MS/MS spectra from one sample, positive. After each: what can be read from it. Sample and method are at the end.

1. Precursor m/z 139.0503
strong (>30%): 121.039 [C6H5N2O+ loss of H2O] 139.050 [C6H7N2O2+ precursor]
medium (5-30%): 120.982 122.043
weak (<5%): 84.959 94.049 97.063 97.097 99.005 102.971 118.046 121.097
What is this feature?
Likely formula C6H6N2O2 ([M+H]+, ion C6H7N2O2+). This scan alone may not settle the call. (p = 0.92). tR 0.8 min.
Ranked candidates for C6H6N2O2 [M+H]+: 0.47 Urocanic acid, O=C(O)C=Cc1cnc[nH]1 | 0.10 2-aminonicotinic acid, Nc1ncccc1C(=O)O | 0.09 Nicoxamat, O=C(NO)c1cccnc1 | 0.34 none of these

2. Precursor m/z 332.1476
strong (>30%): 149.060 [C9H9O2+]
medium (5-30%): 105.033 [C7H5O+] 150.064
weak (<5%): 83.087 86.096 132.106 137.062 151.068 151.099 167.071 176.995 183.100 215.136 244.114 315.127
Which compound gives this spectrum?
[M+NH4]+ of C18H18O5; best candidate, uncertain: Diethylene glycol dibenzoate, O=C(OCCOCCOC(=O)c1ccccc1)c1ccccc1. Likely class: Benzene and substituted derivatives. (p = 0.62). tR 0.9 min.
Ranked candidates for C18H18O5 [M+NH4]+: 0.62 Diethylene glycol dibenzoate, O=C(OCCOCCOC(=O)c1ccccc1)c1ccccc1 | 0.38 none of these

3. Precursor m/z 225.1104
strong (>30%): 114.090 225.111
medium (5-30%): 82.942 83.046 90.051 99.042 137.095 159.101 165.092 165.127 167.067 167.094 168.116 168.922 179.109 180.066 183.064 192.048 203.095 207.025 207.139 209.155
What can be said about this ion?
Tentative composition C10H18NaO4+. The call may need more than this one scan. tR 1.2 min.

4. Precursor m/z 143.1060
strong (>30%): 125.097 [C8H13O+ loss of H2O] 143.107 [C8H15O2+ precursor]
medium (5-30%): 85.065 [C5H9O+ loss of C3H6O] 97.101 [C7H13+ loss of CH2O2] 107.084 [C8H11+ loss of 2 H2O]
weak (<5%): 82.074 83.084 84.033 84.974 95.084 96.051 97.061 98.067 98.103 99.041 100.077 106.963 108.089 124.972 125.060 126.103 127.075
Identity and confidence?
Likely formula C8H14O2 ([M+H]+, ion C8H15O2+). This scan alone may not settle the call. (p = 0.80). tR 0.9 min.
Ranked candidates for C8H14O2 [M+H]+: 0.13 3-hydroxy-2,2,3-trimethylcyclopentan-1-one, CC1(O)CCC(=O)C1(C)C | 0.10 CCCC1CCCC(=O)O1 | 0.06 1,5-dimethyl-6,7-dioxabicyclo[3.2.1]octane, CC12CCCC(C)(C1)OO2 | 0.04 gamma-Octanolactone, CCCCC1CCC(=O)O1 | 0.67 none of these

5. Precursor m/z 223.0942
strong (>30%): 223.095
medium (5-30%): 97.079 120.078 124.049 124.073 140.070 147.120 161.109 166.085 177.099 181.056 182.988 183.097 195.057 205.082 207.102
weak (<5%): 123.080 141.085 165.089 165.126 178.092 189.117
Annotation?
Tentative composition C10H16NaO4+. This scan alone may not settle the call. tR 1.4 min.

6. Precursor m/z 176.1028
strong (>30%): 141.092 159.076 [C6H11N2O3+ loss of NH3] 176.104 [C6H14N3O3+ precursor]
medium (5-30%): 97.065 101.062 112.082 113.072 [C5H9N2O+ loss of CH5NO2] 113.096 116.068 118.085 118.112 128.023 129.017 129.129 132.020 146.961 149.032 158.057 159.018 159.102 159.972 161.077
Annotation?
Likely formula C6H13N3O3 ([M+H]+, ion C6H14N3O3+). Likely class: Carboxylic acids and derivatives. This scan alone may not settle the call. (p = 0.84). tR 0.9 min.
Ranked candidates for C6H13N3O3 [M+H]+: 0.23 Citrulline, NC(=O)NCCCC(N)C(=O)O | 0.77 none of these

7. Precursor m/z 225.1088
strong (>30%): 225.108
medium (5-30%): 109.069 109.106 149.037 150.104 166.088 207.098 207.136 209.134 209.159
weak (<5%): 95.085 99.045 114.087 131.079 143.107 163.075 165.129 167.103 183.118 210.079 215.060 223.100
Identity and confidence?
Neutral losses: H2O to 207.098. Low-mass fragments fit 99.045 C5H7O2+, 95.085 C7H11+. No confident formula. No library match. tR 1.6 min.

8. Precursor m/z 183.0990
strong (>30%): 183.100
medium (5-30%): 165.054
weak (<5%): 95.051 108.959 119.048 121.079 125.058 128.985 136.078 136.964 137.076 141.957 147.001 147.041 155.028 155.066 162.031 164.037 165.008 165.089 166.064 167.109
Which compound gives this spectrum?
Neutral losses: H2O to 165.089. No confident formula. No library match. tR 0.8 min.

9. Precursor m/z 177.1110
strong (>30%): 141.090 [C8H13O2+ loss of 2 H2O] 143.105 159.103 [C8H15O3+ loss of H2O]
medium (5-30%): 97.067 99.078 101.059 [C5H9O2+ loss of C3H8O2] 101.961 102.062 118.941 119.050 120.080 123.081 [C8H11O+ loss of 3 H2O] 125.002 125.101 141.956 143.134 144.110 145.942 158.971 159.071 159.970 177.113 [C8H17O4+ precursor]
What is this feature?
Likely formula C8H16O4 ([M+H]+, ion C8H17O4+). This scan alone may not settle the call. (p = 0.82). tR 1.1 min.

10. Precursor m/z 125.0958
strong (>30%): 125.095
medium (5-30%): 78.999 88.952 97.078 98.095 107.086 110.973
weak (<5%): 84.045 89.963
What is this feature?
Ion formula C8H13O+; adduct and structure open. tR 1.0 min.

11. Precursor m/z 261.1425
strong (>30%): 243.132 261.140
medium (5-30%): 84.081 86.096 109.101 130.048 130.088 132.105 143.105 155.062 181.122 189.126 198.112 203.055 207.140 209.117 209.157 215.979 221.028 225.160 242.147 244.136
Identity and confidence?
Neutral losses: H2O to 243.132. Low-mass fragments fit 109.101 C8H13+, 86.096 C5H12N+, 84.081 C5H10N+. Often a marker: 86.096 (leucine or isoleucine immonium), 84.081 (lysine or pipecolate immonium); isomers are possible. No confident formula. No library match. tR 0.9 min.

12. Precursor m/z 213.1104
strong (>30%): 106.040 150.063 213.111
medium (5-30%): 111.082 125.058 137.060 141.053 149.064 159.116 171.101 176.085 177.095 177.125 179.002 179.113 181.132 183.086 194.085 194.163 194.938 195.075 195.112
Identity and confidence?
Tentative composition C11H17O4+. This scan alone may not settle the call. tR 1.5 min.

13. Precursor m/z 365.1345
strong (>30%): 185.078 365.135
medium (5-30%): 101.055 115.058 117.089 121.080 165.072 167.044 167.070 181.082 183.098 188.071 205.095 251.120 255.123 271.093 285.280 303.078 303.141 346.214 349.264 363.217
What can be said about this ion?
Ion formula C20H22NaO5+; adduct and structure open. This ion alone may not settle the call. tR 1.5 min.

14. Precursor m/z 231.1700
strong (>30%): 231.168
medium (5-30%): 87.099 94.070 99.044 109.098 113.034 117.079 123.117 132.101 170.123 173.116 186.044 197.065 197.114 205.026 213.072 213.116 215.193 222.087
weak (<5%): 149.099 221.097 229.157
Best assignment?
Tentative composition C11H23N2O3+. This scan alone may not settle the call. tR 1.6 min.

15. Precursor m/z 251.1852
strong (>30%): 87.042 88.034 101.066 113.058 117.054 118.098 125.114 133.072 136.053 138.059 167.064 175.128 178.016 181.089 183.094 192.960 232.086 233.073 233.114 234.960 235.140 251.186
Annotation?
Tentative composition C12H27O5+. This scan alone may not settle the call. tR 1.4 min.

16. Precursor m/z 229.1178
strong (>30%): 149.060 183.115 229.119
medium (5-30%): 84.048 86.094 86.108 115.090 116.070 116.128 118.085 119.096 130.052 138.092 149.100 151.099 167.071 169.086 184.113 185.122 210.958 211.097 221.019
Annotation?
Likely formula C10H16N2O4 ([M+H]+, ion C10H17N2O4+). tR 1.0 min.

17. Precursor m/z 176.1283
strong (>30%): 141.091 [C8H13O2+ loss of H2O + NH3] 159.101 [C8H15O3+ loss of NH3]
medium (5-30%): 97.064 [C6H9O+ loss of C2H9NO2] 109.069 113.098 119.047 126.969 142.095 156.073 158.092 160.098 [C7H14NO3+ loss of CH4] 176.127 [C8H18NO3+ precursor]
weak (<5%): 95.018 101.060 [C5H9O2+ loss of C3H9NO] 117.069 123.078 143.101 159.944 159.985
Identity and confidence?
Likely formula C8H14O3 ([M+NH4]+, ion C8H18NO3+). This scan alone may not settle the call. (p = 0.81). tR 1.6 min.

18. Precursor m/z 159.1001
strong (>30%): 141.090 [C8H13O2+ loss of H2O]
medium (5-30%): 84.045 95.085 [C7H11+ loss of CH2O2 + H2O] 96.090 97.064 [C6H9O+ loss of C2H6O2] 98.088 112.078 113.097 [C7H13O+ loss of CH2O2] 123.080 [C8H11O+ loss of 2 H2O] 125.100 130.059 132.084 139.110 140.079 140.984 141.050 141.121 141.962 142.091 142.125 143.069 159.098
Which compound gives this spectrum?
Ion formula C8H15O3+; adduct and structure open. This scan alone may not settle the call. (p = 0.93). tR 1.3 min.

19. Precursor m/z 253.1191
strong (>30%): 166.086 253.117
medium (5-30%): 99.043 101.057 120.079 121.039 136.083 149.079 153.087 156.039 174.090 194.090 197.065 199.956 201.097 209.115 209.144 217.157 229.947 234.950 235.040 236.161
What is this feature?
Tentative composition C12H17N2O4+. This scan alone may not settle the call. tR 1.1 min.

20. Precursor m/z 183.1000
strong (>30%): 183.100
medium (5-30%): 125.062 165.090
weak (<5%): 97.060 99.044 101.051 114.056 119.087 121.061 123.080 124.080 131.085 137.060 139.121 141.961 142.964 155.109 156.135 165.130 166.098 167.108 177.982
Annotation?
Neutral losses: H2O to 165.090. Formula candidates: C10H15O3+, score 0.80. If right, neutral C10H14O3, [M+H]+. Under C10H15O3+: fragment formulas: 165.090 C10H13O2+, 137.060 C8H9O2+, 123.080 C8H11O+, 119.087 C9H11+, 99.044 C5H7O2+. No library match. tR 1.5 min.

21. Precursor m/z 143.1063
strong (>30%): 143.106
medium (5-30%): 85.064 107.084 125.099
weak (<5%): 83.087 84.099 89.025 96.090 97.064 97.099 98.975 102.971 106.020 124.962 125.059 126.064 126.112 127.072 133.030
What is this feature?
Ion formula C8H15O2+; adduct and structure open. This scan alone may not settle the call. tR 1.6 min.

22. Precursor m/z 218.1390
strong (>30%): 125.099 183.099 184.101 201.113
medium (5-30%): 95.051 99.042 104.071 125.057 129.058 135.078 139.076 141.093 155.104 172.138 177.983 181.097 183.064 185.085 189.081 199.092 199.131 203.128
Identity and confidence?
Ion formula C10H20NO4+; adduct and structure open. tR 1.1 min.

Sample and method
Study organism: Homo sapiens
Mass spectrometer: maXis
Preparation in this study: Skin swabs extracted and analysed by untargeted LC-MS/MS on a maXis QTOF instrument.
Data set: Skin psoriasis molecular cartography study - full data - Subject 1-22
Keywords: Skin, Psoriasis
